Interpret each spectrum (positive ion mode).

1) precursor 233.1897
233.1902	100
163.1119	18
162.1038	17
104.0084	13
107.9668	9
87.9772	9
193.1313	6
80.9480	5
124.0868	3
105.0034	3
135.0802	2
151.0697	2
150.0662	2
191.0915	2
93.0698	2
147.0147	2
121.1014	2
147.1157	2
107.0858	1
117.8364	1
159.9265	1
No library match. Formula: undetermined. Small ions: 121.1014 C9H13+, 107.0858 C8H11+, 93.0698 C7H9+. It comes off at 11.3 min.

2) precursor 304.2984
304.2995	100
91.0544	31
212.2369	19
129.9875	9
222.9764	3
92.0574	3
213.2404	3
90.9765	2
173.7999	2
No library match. Formula: undetermined. Small ions: 91.0544 C7H7+. Often a marker: 91.0544 (benzyl or tropylium); isomers are possible. It comes off at 12.4 min.

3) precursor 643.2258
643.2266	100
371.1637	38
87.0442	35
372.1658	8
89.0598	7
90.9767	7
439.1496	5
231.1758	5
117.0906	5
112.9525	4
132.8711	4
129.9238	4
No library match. Formula: undetermined. Small ions: 89.0598 C4H9O2+, 87.0442 C4H7O2+. Often a marker: 89.0598 (polyethylene glycol unit); isomers are possible. It comes off at 12.3 min.

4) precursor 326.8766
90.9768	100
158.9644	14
Likely salt cluster ion: C2H4O4Cl2F3Na3K+. (p = 0.97). It comes off at 12.3 min.

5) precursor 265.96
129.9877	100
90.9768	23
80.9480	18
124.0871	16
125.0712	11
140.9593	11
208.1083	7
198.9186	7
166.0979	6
Likely inorganic or metal-containing ion. (p = 0.80). It comes off at 13.1 min.

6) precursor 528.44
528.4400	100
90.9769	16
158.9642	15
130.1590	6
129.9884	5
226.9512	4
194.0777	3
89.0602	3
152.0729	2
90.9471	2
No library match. Formula: undetermined. Small ions: 130.1590 C8H20N+, 89.0602 C4H9O2+. Often a marker: 89.0602 (polyethylene glycol unit); isomers are possible. It comes off at 12.7 min.

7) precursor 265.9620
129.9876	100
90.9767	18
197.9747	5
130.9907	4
Likely inorganic or metal-containing ion. (p = 0.80). It comes off at 11.7 min.

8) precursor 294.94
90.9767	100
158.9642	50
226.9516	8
Likely inorganic or metal-containing ion. (p = 0.80). It comes off at 11.9 min.

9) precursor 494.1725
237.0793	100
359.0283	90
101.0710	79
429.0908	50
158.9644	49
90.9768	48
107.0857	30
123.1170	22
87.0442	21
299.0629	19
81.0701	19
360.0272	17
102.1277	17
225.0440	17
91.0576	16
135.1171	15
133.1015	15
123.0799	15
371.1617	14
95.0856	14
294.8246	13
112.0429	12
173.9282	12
Likely siloxane background ion. This scan alone may not settle the call. (p = 0.93). It comes off at 11.4 min.

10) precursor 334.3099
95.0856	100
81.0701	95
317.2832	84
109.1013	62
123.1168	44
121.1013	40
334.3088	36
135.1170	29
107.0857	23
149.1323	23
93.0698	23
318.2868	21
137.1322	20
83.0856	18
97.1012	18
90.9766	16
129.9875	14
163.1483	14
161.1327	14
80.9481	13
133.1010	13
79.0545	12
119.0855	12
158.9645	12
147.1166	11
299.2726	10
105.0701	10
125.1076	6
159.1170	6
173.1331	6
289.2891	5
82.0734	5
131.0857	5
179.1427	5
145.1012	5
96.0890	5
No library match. Formula: undetermined. Small ions: 163.1483 C12H19+, 161.1327 C12H17+, 135.1170 C10H15+, 131.0857 C10H11+, 125.1076 C7H13N2+, 123.1168 C9H15+, 121.1013 C9H13+, 119.0855 C9H11+, 109.1013 C8H13+, 107.0857 C8H11+, 105.0701 C8H9+, 97.1012 C7H13+, 95.0856 C7H11+, 93.0698 C7H9+, 83.0856 C6H11+, 81.0701 C6H9+, 79.0545 C6H7+. It comes off at 11.5 min.

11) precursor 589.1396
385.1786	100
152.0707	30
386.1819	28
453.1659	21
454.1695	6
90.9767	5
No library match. Formula: undetermined. It comes off at 11.8 min.

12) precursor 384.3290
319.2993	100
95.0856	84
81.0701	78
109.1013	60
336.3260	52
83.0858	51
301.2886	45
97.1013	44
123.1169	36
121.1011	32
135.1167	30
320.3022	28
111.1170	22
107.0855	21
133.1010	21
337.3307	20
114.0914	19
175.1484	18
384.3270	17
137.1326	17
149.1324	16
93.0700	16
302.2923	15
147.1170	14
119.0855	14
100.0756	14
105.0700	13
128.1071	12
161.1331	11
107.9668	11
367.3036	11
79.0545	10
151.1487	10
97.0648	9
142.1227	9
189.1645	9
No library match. Formula: undetermined. Small ions: 161.1331 C12H17+, 151.1487 C11H19+, 147.1170 C11H15+, 137.1326 C10H17+, 123.1169 C9H15+, 121.1011 C9H13+, 119.0855 C9H11+, 111.1170 C8H15+, 109.1013 C8H13+, 107.0855 C8H11+, 105.0700 C8H9+, 97.1013 C7H13+, 95.0856 C7H11+, 93.0700 C7H9+, 83.0858 C6H11+, 81.0701 C6H9+, 79.0545 C6H7+. It comes off at 12.0 min.

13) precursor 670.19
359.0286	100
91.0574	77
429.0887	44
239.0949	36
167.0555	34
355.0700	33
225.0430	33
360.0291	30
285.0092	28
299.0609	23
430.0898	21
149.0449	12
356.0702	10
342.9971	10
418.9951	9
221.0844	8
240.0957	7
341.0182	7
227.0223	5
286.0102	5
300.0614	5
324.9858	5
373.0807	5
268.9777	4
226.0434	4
Likely siloxane background ion. (p = 0.95). It comes off at 11.5 min.

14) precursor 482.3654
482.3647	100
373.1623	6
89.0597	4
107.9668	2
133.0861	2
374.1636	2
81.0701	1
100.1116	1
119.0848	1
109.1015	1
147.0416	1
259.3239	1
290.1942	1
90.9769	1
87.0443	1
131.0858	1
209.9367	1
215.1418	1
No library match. Formula: undetermined. Small ions: 131.0858 C10H11+, 109.1015 C8H13+, 100.1116 C6H14N+, 89.0597 C4H9O2+, 87.0443 C4H7O2+, 81.0701 C6H9+. Often a marker: 89.0597 (polyethylene glycol unit); isomers are possible. It comes off at 11.5 min.

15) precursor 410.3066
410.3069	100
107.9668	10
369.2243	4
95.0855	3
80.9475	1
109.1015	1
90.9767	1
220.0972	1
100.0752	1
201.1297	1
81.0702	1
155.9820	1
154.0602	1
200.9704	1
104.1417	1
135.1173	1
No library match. Formula: undetermined. Small ions: 135.1173 C10H15+, 109.1015 C8H13+, 95.0855 C7H11+, 81.0702 C6H9+. It comes off at 11.4 min.

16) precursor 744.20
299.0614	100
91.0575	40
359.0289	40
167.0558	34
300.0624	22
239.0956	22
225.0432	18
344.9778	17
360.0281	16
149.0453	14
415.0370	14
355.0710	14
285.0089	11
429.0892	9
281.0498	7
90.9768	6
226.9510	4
Likely siloxane background ion. (p = 0.95). It comes off at 12.7 min.

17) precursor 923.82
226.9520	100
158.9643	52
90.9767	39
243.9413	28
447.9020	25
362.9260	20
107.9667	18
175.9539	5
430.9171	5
Likely salt cluster ion: C12H12NO27Na14+. (p = 0.84). It comes off at 12.4 min.

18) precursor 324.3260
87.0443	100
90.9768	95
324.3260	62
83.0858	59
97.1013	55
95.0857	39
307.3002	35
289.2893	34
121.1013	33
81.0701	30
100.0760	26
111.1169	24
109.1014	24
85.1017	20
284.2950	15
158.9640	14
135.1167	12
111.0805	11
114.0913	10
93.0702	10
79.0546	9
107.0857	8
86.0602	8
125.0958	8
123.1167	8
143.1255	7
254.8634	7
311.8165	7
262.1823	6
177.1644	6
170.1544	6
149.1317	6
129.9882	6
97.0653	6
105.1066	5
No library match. Formula: undetermined. Small ions: 121.1013 C9H13+, 111.1169 C8H15+, 109.1014 C8H13+, 107.0857 C8H11+, 97.1013 C7H13+, 95.0857 C7H11+, 93.0702 C7H9+, 87.0443 C4H7O2+, 86.0602 C4H8NO+, 85.1017 C6H13+, 83.0858 C6H11+, 81.0701 C6H9+, 79.0546 C6H7+. It comes off at 12.1 min.

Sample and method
Source given for the study: environmental samples
Mass spectrometer: Q Exactive
Preparation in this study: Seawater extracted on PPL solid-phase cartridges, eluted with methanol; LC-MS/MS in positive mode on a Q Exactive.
Study design: Non-targeted LC-MS/MS of solid-phase (PPL) extracted dissolved organic matter from marine water sampled in a bay. The runs are samples of different extraction volumes plus many blanks; no treatment comparison is designed.
Material: seawater dissolved organic matter
Method: positive mode
Extract: PPL solid-phase extraction
Dataset: Marine DOM Hawaii K-Bay Survey
MassIVE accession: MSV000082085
